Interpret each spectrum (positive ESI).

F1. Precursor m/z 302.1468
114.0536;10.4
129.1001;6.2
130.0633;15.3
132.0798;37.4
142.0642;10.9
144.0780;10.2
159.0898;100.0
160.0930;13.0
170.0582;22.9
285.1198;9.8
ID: Likely trp-pro, NC(Cc1c[nH]c2ccccc12)C(=O)N1CCCC1C(=O)O or a close isomer (C16H19N3O3, [M+H]+). Eluted at 3.2 min.

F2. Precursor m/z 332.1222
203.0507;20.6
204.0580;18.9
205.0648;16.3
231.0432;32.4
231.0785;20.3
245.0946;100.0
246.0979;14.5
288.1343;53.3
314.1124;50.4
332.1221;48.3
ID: Tentative formulas, best first: C16H18N3O5+ (score 0.30, explains 67%). Losses from the precursor: H2O to 314.1124. Eluted at 3.4 min.

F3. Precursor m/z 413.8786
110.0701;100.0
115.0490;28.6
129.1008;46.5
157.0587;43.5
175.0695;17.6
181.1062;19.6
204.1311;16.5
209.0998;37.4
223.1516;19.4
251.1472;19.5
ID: By mass alone: 115.0490 C4H7N2O2+. Eluted at 3.6 min.

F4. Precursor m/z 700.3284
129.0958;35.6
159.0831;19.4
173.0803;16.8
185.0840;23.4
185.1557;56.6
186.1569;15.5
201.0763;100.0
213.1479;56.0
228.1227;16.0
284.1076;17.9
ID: Unknown. Eluted at 3.9 min.

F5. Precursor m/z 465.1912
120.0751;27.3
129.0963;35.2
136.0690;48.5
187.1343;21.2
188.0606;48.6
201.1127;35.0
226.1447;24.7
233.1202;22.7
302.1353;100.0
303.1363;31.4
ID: No annotation. Eluted at 4.2 min.

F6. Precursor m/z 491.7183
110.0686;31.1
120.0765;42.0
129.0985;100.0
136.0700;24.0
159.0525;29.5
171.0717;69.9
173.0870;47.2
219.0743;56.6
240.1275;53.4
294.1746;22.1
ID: Unknown. Eluted at 4.2 min.

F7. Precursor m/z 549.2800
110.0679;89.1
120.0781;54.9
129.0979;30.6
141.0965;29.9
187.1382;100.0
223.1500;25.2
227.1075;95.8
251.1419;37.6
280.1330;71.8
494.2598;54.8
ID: Tentative composition C31H42NaO7+. Another ion of the same compound would help confirm this. Eluted at 4.5 min.

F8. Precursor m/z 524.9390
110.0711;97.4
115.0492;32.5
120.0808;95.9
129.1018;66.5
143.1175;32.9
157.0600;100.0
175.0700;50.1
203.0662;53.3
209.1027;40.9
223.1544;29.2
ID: By mass alone: 115.0492 C4H7N2O2+. Eluted at 4.6 min.

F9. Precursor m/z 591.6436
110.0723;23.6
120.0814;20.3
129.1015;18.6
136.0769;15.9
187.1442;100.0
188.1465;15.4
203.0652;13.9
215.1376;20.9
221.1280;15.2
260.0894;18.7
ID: No annotation. Eluted at 4.7 min.

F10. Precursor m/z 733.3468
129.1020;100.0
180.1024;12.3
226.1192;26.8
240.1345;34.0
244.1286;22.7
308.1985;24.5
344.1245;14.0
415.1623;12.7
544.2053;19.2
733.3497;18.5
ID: Unassigned. Eluted at 4.8 min.

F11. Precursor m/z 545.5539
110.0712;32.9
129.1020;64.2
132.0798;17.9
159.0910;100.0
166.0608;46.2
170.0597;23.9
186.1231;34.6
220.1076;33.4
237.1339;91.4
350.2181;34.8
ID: By mass alone: 159.0910 C10H11N2+, 132.0798 C9H10N+. Eluted at 4.9 min.

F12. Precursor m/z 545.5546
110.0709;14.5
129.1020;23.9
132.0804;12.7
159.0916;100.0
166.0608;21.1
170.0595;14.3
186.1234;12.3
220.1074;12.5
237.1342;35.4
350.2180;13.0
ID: By mass alone: 132.0804 C9H10N+. Eluted at 4.9 min.

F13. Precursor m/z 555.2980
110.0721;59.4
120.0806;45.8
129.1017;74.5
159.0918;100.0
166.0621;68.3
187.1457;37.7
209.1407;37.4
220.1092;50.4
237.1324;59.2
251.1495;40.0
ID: No confident match or formula. Eluted at 4.9 min.

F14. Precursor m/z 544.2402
110.0708;10.8 C5H8N3+
129.1023;14.9
132.0803;10.8 C9H10N+
159.0916;100.0 C10H11N2+
160.0947;9.8
166.0606;12.9 C7H8N3O2+
170.0599;9.5 C11H8NO+
186.1227;10.1 C8H16N3O2+
220.1073;9.5 C11H14N3O2+
237.1347;24.2 C11H17N4O2+
ID: Tentative composition C26H34N5O8+. A better scan would help confirm this. Eluted at 4.9 min.

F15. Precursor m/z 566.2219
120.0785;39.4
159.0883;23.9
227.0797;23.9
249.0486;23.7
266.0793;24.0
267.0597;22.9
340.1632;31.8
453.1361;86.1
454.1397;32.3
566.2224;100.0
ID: Tentative composition C26H33N5NaO8+. Another ion of the same compound would help confirm this. Eluted at 5.0 min.

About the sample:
Sample origin: Homo sapiens
Mass spectrometer: maXis
Preparation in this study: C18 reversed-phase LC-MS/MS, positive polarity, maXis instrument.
Run details: clinical group: inflammatory bowel disease; material: stool; method: C18 LC-MS/MS, positive mode, maXis
Project: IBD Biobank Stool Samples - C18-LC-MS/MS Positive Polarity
